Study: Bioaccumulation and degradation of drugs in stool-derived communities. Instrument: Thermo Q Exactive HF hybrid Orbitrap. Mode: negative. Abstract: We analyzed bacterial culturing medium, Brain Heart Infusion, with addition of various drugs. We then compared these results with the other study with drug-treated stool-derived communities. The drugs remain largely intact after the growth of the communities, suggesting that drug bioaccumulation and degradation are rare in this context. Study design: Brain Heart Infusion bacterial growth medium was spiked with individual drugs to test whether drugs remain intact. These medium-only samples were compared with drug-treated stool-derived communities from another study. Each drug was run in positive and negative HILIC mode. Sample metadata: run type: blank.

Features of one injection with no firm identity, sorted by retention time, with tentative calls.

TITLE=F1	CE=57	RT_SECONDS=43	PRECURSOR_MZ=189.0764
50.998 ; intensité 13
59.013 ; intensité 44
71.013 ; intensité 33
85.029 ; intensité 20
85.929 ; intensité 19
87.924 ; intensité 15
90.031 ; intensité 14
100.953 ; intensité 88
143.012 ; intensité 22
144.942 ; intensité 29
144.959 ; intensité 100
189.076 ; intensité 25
Composition C8H13O5-; not identified further. A better scan would help confirm this. Some main peaks are unassigned, so the spectrum may be mixed. The spectrum may be mixed.

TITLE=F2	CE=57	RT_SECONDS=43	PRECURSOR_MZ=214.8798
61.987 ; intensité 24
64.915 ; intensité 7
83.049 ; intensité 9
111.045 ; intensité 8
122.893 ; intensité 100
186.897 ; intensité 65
Likely inorganic or metal-containing ion.

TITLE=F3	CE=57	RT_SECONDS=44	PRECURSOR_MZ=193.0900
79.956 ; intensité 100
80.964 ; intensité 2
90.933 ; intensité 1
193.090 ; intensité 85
Composition C8H17O3S-; not identified further. A better scan would help confirm this.

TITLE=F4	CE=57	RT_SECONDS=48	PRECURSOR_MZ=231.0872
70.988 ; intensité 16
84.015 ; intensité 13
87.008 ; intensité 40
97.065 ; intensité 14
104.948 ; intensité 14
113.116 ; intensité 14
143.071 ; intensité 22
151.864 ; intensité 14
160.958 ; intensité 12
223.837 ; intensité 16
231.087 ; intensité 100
Ion formula probably C10H15O6-. A better scan would help confirm this.

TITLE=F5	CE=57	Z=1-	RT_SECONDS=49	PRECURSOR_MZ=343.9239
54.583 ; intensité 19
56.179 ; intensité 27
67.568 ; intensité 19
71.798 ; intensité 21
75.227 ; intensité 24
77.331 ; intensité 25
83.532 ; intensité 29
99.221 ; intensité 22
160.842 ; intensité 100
Likely inorganic or metal-containing ion. A better scan would help confirm this.

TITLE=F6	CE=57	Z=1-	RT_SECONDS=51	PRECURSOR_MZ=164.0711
54.310 ; intensité 14
69.410 ; intensité 13
72.922 ; intensité 16
75.822 ; intensité 18
147.045 ; intensité 100 "C9H7O2- (loss of NH3)"
164.071 ; intensité 73 "C9H10NO2- precursor"
[M-H]- of C9H11NO2, probably Phenylalanine, NC(Cc1ccccc1)C(=O)O. A better scan would help confirm this.
Chance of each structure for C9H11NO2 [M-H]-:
  Phenylalanine, NC(Cc1ccccc1)C(=O)O, p=86%
  something else, p=14%

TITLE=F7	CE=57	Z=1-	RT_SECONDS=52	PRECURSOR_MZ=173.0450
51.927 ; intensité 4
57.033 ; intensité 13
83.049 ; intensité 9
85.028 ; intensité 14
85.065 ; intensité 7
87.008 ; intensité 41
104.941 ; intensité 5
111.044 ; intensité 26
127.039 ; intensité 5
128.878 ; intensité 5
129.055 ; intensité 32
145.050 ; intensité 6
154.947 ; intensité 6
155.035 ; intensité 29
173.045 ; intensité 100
Ion formula probably C7H9O5-. A better scan would help confirm this.

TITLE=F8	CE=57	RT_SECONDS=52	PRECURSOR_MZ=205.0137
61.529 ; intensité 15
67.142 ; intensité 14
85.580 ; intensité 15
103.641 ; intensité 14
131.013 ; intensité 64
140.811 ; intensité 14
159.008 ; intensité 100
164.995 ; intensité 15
Ion formula probably C10H5O5-. A better scan would help confirm this.

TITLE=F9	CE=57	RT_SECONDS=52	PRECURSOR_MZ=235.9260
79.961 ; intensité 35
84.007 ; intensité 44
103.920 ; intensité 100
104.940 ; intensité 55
Likely inorganic or metal-containing ion.

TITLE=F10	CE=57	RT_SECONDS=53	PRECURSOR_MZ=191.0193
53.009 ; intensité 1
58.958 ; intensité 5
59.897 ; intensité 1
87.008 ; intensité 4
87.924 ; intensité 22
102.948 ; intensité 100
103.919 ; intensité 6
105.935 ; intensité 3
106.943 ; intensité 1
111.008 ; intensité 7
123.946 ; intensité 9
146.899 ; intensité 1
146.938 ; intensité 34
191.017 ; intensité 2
Composition C6H7O7-; not identified further. A better scan would help confirm this. Some main peaks are unassigned, so the spectrum may be mixed. The spectrum may be mixed.

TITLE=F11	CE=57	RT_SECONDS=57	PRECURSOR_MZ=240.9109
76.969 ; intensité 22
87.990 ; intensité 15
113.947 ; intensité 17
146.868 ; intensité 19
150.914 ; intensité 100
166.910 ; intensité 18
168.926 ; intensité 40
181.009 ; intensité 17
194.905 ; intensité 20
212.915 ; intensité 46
Likely inorganic or metal-containing ion.

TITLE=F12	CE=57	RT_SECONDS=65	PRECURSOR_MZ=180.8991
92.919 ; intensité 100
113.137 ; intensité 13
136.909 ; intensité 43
Likely inorganic or metal-containing ion. A better scan would help confirm this.

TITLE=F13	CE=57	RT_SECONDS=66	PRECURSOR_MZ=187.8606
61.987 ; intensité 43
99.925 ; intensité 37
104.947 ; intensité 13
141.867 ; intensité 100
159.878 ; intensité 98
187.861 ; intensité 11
Likely inorganic or metal-containing ion.

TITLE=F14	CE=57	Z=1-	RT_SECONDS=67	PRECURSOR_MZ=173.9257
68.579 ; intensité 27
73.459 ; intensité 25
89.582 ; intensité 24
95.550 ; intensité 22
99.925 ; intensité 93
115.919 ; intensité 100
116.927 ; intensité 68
Likely metal adduct ion.

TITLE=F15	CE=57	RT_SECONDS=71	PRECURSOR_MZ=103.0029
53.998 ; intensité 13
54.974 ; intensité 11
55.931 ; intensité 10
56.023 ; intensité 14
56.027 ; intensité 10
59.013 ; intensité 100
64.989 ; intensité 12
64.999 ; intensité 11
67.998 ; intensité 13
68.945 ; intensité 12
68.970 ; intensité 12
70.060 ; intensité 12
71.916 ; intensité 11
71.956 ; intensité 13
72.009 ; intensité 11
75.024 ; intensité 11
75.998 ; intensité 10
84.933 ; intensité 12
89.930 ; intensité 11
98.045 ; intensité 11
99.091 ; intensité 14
Neutral losses: CO2 to 59.013. No formula scored well. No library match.

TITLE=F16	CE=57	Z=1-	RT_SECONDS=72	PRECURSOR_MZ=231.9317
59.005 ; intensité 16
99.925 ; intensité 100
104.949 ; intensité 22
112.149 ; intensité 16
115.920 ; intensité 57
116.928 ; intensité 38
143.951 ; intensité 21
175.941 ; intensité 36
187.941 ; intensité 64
Likely inorganic or metal-containing ion.

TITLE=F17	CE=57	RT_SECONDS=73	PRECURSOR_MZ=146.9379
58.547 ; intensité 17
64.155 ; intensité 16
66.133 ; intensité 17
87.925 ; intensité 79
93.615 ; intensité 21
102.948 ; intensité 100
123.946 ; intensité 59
Probably not a sample metabolite as such: iron adduct ion, FeC2H3O4-.

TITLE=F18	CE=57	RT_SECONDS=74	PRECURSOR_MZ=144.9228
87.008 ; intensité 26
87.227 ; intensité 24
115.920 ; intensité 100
Likely inorganic or metal-containing ion. A better scan would help confirm this. The spectrum may be mixed.

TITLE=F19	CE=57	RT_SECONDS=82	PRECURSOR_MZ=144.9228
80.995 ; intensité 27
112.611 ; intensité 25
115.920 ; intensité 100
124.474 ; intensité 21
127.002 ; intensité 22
Likely inorganic or metal-containing ion. A better scan would help confirm this. The spectrum may be mixed.
